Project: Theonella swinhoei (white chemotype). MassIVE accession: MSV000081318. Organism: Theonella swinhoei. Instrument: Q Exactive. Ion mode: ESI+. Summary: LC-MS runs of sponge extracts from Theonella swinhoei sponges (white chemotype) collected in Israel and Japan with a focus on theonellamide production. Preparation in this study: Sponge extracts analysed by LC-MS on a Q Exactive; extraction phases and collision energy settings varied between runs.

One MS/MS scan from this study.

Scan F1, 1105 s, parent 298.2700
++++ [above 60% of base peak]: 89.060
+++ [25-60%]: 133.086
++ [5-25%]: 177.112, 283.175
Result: Fragments with one fitting formula: 89.060 C4H9O2+. Possible markers: 89.060 (polyethylene glycol unit).
